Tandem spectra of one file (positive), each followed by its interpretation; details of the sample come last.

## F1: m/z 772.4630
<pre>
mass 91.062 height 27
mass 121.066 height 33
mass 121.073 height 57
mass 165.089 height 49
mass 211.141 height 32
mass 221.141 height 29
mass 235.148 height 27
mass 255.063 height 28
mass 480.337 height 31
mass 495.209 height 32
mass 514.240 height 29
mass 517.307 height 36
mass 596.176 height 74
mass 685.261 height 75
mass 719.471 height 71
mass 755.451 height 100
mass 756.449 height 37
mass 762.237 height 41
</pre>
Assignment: Ion formula probably C36H70NO16+. A better scan would help confirm this. It comes off at 408 s.

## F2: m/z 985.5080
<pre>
mass 323.149 height 5 annotation C17H23O6+
mass 437.348 height 7 annotation C23H49O7+
mass 465.341 height 23 annotation C24H49O8+
mass 483.353 height 100 annotation C24H51O9+
mass 484.350 height 22
mass 501.350 height 31 annotation C38H45+
mass 501.369 height 36 annotation C35H49O2+
mass 502.356 height 6
mass 641.385 height 11 annotation C34H57O11+
mass 642.354 height 5
mass 659.370 height 8 annotation C33H55O13+
mass 677.397 height 12 annotation C30H61O16+
mass 679.376 height 7 annotation C29H59O17+
mass 839.453 height 9 annotation C47H67O13+
mass 885.541 height 7
mass 949.289 height 6
mass 980.899 height 6
mass 985.512 height 8 annotation C49H77O20+ (precursor)
</pre>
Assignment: Ion formula probably C49H77O20+. It comes off at 428 s.

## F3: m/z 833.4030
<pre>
mass 279.134 height 43 annotation C14H24KO3+
mass 339.152 height 45 annotation C23H24K+
mass 418.070 height 62
mass 442.270 height 48
mass 542.768 height 45
mass 562.325 height 54
mass 565.276 height 54 annotation C28H46KO9+
mass 634.299 height 88
mass 676.057 height 64
mass 689.316 height 52 annotation C31H54KO14+
mass 689.370 height 73
mass 745.342 height 48 annotation C41H54KO10+
mass 752.472 height 45
mass 780.423 height 70
mass 797.457 height 75
mass 799.447 height 57
mass 806.809 height 100
mass 816.457 height 54
</pre>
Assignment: Ion formula probably C42H66KO14+. This ion alone may not settle the call. It comes off at 469 s.

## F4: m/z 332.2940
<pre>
mass 72.052 height 9
mass 91.055 height 100 annotation C7H7+
mass 143.006 height 12
mass 143.084 height 10 annotation C11H11+
mass 152.042 height 9
mass 176.140 height 12
mass 181.126 height 10
mass 189.172 height 11
mass 194.024 height 10
mass 240.268 height 84 annotation C16H34N+
mass 241.279 height 11
mass 241.288 height 28
mass 245.089 height 16
mass 252.033 height 9
mass 259.208 height 9
mass 268.217 height 13
mass 315.226 height 9
mass 315.284 height 11
</pre>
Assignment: Ion formula probably C22H38NO+. This spectrum alone may not be enough to confirm it. It comes off at 553 s.

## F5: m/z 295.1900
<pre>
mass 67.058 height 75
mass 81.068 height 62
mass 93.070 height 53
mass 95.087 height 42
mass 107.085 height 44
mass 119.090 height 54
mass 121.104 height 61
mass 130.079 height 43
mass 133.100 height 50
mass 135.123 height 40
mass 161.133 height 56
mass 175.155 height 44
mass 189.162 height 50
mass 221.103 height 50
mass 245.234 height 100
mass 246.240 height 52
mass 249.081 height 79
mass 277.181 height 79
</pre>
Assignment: Ion formula probably C17H27O4+. It comes off at 573 s.

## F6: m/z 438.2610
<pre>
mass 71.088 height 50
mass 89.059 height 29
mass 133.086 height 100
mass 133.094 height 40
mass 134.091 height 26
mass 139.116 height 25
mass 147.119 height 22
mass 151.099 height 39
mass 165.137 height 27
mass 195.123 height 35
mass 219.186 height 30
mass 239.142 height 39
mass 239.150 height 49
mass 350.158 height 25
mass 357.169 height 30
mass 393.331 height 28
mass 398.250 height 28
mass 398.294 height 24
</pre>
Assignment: Ion formula probably C25H37NNaO4+. This spectrum alone may not be enough to confirm it. It comes off at 630 s.

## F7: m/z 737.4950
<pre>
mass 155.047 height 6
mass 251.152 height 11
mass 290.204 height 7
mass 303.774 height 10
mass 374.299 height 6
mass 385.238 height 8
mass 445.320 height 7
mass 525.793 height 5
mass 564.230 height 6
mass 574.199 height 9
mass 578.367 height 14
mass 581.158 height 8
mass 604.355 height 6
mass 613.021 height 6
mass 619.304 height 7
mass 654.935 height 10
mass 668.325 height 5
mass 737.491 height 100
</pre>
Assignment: Ion formula probably C36H74NaO13+. This ion alone may not settle the call. It comes off at 644 s.

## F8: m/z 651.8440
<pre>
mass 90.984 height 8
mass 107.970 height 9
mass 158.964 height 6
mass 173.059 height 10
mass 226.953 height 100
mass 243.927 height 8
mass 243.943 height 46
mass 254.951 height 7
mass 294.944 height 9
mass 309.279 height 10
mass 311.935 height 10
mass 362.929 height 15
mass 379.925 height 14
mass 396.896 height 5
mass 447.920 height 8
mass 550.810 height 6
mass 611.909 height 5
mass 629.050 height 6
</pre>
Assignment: Reads as inorganic or metal-containing ion. It comes off at 992 s.

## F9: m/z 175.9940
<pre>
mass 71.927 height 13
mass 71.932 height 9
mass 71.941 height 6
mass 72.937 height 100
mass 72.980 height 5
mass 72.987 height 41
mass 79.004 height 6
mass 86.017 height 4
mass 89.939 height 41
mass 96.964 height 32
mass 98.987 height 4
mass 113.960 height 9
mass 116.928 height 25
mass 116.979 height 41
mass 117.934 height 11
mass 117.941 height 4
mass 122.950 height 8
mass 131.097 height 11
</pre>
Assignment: Reads as inorganic or metal-containing ion. It comes off at 1045 s.

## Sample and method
Source given for the study: cover crops
Preparation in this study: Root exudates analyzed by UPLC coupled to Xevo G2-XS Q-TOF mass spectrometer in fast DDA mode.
Material: root exudate
Study: CoverCrop RootExudates LCMS/MS DDA
